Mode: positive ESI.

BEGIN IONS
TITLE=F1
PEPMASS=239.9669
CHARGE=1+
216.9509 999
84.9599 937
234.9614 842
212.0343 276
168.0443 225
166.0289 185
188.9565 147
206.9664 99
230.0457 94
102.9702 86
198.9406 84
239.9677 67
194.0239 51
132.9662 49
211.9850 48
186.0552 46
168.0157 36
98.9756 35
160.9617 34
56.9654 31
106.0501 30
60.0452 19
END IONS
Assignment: Likely inorganic or metal-containing ion. Retention time: 13 s.

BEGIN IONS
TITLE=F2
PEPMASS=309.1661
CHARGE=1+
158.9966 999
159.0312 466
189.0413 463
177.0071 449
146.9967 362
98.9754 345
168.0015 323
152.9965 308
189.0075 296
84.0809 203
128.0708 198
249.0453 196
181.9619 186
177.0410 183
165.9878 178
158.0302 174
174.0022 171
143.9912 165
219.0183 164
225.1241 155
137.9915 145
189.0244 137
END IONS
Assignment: Tentative composition C12H25N2O7+. This spectrum alone may not be enough to confirm it. Much of the strong signal is not assigned to this ion. Retention time: 14 s.

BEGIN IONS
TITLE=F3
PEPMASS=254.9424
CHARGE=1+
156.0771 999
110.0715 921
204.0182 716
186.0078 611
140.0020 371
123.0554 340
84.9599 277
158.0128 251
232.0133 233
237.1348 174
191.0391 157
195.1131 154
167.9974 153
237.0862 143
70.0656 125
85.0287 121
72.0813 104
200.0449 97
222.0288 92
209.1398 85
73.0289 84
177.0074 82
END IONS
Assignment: No formula scored well. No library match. Retention time: 15 s.

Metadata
Source: Homo sapiens
MS platform: Q Exactive
Study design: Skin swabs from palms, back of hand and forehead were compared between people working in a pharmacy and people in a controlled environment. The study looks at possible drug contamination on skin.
Material: skin swab
Data set: Pharm vs Control Skin study
Tags: Skin, Metabolomics, Drugs
